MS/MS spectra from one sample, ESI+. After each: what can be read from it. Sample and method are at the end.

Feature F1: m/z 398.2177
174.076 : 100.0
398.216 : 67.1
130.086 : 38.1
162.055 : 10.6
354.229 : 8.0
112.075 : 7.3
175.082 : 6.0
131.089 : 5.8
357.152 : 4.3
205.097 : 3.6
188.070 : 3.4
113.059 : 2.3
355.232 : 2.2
Tentative composition C20H32NO7+. A better scan would help confirm this. Retention time: 1.8 min.
Annotated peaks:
398.216 C20H32NO7+ precursor
354.229 C19H32NO5+
174.076 C7H12NO4+
162.055 C9H8NO2+
130.086 C6H12NO2+
112.075 C6H10NO+

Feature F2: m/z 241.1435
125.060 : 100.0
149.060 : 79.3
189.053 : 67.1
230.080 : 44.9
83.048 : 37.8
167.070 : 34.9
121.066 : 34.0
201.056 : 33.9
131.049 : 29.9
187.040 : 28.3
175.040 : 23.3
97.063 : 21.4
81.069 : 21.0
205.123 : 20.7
The ion is C13H21O4+. Much of the strong signal is not assigned to this ion. Retention time: 1.9 min.

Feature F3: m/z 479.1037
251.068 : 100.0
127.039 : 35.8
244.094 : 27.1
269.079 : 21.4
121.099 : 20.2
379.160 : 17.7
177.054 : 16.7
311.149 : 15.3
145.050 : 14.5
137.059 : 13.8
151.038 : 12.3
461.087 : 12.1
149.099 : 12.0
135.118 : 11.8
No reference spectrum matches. No formula scored well. By mass alone: 135.118 C10H15+, 127.039 C6H7O3+. Retention time: 2.0 min.

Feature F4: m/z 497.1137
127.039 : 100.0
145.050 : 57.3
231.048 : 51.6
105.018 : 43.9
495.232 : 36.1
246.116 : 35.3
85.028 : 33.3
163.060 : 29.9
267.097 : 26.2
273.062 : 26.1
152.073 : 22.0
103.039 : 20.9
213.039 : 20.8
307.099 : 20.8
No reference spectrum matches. No formula scored well. By mass alone: 127.039 C6H7O3+, 105.018 C3H5O4+, 103.039 C4H7O3+, 85.028 C4H5O2+. Retention time: 2.0 min.

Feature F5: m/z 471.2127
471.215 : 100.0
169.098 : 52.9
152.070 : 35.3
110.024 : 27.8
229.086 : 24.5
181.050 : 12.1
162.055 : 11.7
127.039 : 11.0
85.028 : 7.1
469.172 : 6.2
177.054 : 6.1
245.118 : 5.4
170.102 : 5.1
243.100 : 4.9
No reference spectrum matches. No formula scored well. By mass alone: 127.039 C6H7O3+, 110.024 C5H4NO2+, 85.028 C4H5O2+. Retention time: 2.0 min.

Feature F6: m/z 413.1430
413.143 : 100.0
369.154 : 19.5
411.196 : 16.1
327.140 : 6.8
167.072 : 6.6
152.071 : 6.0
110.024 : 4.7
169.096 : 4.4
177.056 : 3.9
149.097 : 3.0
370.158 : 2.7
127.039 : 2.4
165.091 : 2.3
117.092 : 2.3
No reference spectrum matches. No formula scored well. Precursor loses CO2 to 369.154. By mass alone: 152.071 C8H10NO2+, 127.039 C6H7O3+, 117.092 C6H13O2+, 110.024 C5H4NO2+. Retention time: 2.0 min.

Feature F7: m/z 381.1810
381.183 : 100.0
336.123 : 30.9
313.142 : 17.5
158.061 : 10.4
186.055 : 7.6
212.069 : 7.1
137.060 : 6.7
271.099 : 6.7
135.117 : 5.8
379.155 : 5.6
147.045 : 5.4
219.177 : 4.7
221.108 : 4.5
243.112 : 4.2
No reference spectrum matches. No formula scored well. Precursor loses C2H7N to 336.123. By mass alone: 135.117 C10H15+. Retention time: 2.2 min.

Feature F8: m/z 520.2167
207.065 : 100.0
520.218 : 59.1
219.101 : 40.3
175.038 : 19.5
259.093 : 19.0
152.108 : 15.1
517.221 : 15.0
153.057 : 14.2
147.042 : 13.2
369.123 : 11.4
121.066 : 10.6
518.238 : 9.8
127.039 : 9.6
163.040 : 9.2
C26H34NO10+; most likely C26H33NO10 as [M+H]+. No structure assigned. Likely class: Cinnamic acids and derivatives. A better scan would help confirm this. Retention time: 2.3 min.
Annotated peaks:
520.218 C26H34NO10+ precursor
219.101 C13H15O3+
207.065 C11H11O4+
153.057 C11H7N+•
127.039 C6H7O3+
Chance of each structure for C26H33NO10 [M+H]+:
19% CNCCc1ccc(OC2OC(COC(=O)C=Cc3cc(OC)c(O)c(OC)c3)C(O)C(O)C2O)cc1 (in silico)
81% other

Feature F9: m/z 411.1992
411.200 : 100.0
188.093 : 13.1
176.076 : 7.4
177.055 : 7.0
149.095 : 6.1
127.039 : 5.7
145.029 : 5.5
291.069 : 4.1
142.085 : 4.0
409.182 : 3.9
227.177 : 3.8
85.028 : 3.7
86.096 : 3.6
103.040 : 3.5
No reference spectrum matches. No formula scored well. By mass alone: 127.039 C6H7O3+, 103.040 C4H7O3+, 86.096 C5H12N+, 85.028 C4H5O2+. Possible markers: 86.096 (leucine or isoleucine immonium). Retention time: 2.3 min.

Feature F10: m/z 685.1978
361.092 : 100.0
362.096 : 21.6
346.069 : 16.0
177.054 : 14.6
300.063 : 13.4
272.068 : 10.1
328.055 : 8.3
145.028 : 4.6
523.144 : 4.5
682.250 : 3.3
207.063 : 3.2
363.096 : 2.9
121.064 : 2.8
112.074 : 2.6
C30H37O18+; most likely C30H36O18 as [M+H]+. No structure assigned. Retention time: 2.3 min.
Annotated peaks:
523.144 C24H27O13+
361.092 C18H17O8+
346.069 C17H14O8+•
300.063 C16H12O6+•
272.068 C15H12O5+•
177.054 C10H9O3+
145.028 C9H5O2+

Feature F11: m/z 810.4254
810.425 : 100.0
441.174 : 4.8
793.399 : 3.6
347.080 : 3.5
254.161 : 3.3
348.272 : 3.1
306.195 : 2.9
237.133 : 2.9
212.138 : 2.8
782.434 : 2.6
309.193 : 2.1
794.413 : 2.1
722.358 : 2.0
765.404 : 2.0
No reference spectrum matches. No formula scored well. Precursor loses NH3 to 793.399, CH3NO to 765.404. Retention time: 2.5 min.

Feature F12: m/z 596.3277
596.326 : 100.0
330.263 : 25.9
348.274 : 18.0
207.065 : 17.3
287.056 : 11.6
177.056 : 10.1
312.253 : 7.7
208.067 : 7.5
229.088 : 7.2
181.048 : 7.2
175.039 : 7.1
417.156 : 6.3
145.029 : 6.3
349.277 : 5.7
Tentative composition C27H50NO13+. A better scan would help confirm this. Retention time: 2.5 min.
Annotated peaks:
596.326 C27H50NO13+ precursor
348.274 C18H38NO5+
330.263 C18H36NO4+
312.253 C18H34NO3+
287.056 C15H11O6+
229.088 C17H11N+•
207.065 C11H11O4+
175.039 C10H7O3+
145.029 C9H5O2+

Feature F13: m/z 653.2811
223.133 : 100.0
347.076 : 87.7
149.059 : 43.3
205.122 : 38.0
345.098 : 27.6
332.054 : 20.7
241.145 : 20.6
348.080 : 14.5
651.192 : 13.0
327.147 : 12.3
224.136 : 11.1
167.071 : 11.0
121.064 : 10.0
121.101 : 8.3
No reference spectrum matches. No formula scored well. By mass alone: 167.071 C9H11O3+, 121.101 C9H13+. Retention time: 2.9 min.

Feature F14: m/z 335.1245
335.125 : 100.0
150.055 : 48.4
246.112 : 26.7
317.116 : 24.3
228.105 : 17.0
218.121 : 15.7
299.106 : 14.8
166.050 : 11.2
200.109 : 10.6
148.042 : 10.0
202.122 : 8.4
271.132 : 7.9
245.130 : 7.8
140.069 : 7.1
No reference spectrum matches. No formula scored well. Retention time: 3.0 min.

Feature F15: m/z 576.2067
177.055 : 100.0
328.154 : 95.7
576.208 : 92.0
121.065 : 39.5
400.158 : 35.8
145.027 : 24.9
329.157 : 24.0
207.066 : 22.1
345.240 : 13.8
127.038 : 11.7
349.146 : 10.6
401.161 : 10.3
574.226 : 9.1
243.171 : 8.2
C28H34NO12+; most likely C28H33NO12 as [M+H]+. No structure assigned. Retention time: 3.0 min.
Annotated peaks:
576.208 C28H34NO12+ precursor
400.158 C18H26NO9+
349.146 C25H19NO+•
328.154 C19H22NO4+
207.066 C11H11O4+
177.055 C10H9O3+
127.038 C6H7O3+
121.065 C8H9O+

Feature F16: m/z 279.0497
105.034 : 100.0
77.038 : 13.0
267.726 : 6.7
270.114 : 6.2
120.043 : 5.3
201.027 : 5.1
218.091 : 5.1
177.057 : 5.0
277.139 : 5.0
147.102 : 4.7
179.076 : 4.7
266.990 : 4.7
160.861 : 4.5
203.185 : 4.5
Tentative composition C13H11O7+. Retention time: 3.2 min.
Annotated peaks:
105.034 C7H5O+
77.038 C6H5+

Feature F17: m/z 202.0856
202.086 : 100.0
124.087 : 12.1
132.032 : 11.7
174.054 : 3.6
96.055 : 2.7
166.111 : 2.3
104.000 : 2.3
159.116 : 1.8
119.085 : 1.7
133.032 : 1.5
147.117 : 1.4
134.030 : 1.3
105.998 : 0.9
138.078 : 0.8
Tentatively Simazine, CCN=c1nc(Cl)[nH]c(=NCC)[nH]1 (C7H12ClN5, [M+H]+). Retention time: 3.2 min.
Annotated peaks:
202.086 C7H13ClN5+ precursor
174.054 C5H9ClN5+
132.032 C4H7ClN3+
124.087 C6H10N3+
96.055 C4H6N3+
Chance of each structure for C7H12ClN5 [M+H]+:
67% Simazine, CCN=c1nc(Cl)[nH]c(=NCC)[nH]1
33% other

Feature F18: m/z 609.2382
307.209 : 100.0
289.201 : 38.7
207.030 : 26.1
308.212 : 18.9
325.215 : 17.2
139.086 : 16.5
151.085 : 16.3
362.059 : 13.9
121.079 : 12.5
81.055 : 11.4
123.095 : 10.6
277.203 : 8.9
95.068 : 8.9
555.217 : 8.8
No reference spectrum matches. No formula scored well. Retention time: 3.5 min.

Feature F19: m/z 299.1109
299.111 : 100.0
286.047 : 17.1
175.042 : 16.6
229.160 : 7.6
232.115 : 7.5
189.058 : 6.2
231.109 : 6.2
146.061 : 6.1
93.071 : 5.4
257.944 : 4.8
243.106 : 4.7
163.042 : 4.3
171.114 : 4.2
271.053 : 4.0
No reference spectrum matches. No formula scored well. Retention time: 3.6 min.

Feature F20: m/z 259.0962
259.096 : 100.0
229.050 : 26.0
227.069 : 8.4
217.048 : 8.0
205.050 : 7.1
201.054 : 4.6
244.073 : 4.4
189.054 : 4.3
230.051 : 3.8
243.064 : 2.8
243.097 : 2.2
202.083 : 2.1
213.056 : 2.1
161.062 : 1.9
C15H15O4+; most likely C15H14O4 as [M+H]+. No structure assigned. Likely class: Coumarins and derivatives. Retention time: 3.9 min.
Annotated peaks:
259.096 C15H15O4+ precursor
244.073 C14H12O4+•
229.050 C13H9O4+
227.069 C14H11O3+
205.050 C11H9O4+
201.054 C12H9O3+
189.054 C11H9O3+
Chance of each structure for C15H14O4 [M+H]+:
24% Xanthoxyletin, COc1c2c(cc3oc(=O)ccc13)OC(C)(C)C=C2
7% 5-Methoxyseselin, COc1cc2c(c3oc(=O)ccc13)C=CC(C)(C)O2
69% other

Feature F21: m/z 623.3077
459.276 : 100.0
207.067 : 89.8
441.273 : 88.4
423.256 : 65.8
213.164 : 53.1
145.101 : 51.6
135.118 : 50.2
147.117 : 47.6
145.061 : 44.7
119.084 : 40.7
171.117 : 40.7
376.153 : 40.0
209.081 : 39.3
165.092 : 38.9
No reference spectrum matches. No formula scored well. By mass alone: 171.117 C13H15+, 165.092 C10H13O2+, 147.117 C11H15+, 145.101 C11H13+, 145.061 C5H9N2O3+. Retention time: 3.9 min.

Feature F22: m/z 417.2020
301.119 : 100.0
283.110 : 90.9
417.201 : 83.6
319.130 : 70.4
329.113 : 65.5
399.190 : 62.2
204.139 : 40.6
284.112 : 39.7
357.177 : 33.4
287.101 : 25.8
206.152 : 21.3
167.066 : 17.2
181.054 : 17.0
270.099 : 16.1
Tentative composition C22H29N2O6+. Retention time: 4.1 min.
Annotated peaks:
417.201 C22H29N2O6+ precursor
399.190 C22H27N2O5+
329.113 C17H17N2O5+
319.130 C16H19N2O5+
301.119 C16H17N2O4+
270.099 C15H14N2O3+•
204.139 C13H18NO+
167.066 C4H11N2O5+

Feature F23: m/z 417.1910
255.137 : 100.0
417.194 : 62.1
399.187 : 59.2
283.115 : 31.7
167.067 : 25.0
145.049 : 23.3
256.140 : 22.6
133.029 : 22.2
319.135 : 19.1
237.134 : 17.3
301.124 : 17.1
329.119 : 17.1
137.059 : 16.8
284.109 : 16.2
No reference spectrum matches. No formula scored well. Precursor loses C6H10O5 to 255.137. Retention time: 4.1 min.

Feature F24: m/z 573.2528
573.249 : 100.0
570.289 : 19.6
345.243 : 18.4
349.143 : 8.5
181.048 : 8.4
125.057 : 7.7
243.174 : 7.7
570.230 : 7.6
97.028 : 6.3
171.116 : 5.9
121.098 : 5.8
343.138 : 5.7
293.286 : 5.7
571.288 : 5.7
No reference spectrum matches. No formula scored well. By mass alone: 97.028 C5H5O2+. Retention time: 4.5 min.

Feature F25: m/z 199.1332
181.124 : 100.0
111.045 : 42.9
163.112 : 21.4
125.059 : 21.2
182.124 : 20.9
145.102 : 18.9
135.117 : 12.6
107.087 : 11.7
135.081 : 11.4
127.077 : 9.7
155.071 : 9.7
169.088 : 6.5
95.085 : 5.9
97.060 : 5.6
The ion is C11H19O3+. A better scan would help confirm this. Retention time: 4.5 min.

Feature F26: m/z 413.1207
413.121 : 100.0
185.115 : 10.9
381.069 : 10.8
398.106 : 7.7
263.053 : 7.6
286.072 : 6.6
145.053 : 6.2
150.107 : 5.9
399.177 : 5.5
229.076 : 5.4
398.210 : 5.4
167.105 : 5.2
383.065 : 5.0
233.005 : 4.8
Tentative composition C20H22NaO8+. A better scan would help confirm this. Retention time: 4.5 min.

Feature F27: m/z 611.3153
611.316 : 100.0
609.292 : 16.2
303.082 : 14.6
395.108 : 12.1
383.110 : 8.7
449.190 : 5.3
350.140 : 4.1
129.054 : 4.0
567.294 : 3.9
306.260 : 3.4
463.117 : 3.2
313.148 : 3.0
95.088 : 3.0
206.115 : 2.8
C29H44N6NaO7+; most likely C29H44N6O7 as [M+Na]+. No structure assigned. Likely class: Carboxylic acids and derivatives. Another ion of the same compound would help confirm this. Retention time: 4.5 min.
Annotated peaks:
611.316 C29H44N6NaO7+ precursor
449.190 C21H26N6NaO4+
395.108 C16H16N6NaO5+
383.110 C19H20NaO7+
350.140 C21H20NO4+
313.148 C11H22N4NaO5+
206.115 C10H17NNaO2+
129.054 C6H9O3+

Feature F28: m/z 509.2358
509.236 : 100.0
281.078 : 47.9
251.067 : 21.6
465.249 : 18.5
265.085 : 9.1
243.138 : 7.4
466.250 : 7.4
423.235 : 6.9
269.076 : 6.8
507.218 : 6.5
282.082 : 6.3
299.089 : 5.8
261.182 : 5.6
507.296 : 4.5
Tentative composition C24H38NaO10+. Another ion of the same compound would help confirm this. Retention time: 4.6 min.

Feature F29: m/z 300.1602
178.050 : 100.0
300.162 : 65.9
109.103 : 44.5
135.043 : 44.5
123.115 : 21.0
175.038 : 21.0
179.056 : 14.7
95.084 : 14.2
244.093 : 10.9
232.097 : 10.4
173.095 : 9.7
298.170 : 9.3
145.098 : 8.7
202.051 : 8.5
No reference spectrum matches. No formula scored well. Precursor loses C5H8 to 232.097. Retention time: 4.6 min.

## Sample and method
Sample origin: Citrus sinensis
Mass spectrometer: maXis 4G
Study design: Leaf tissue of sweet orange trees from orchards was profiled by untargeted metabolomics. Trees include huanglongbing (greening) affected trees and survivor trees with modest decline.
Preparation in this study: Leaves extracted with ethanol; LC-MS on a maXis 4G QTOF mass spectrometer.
Method: maXis 4G LC-MS
Extract: ethanol
Material: leaf
Title: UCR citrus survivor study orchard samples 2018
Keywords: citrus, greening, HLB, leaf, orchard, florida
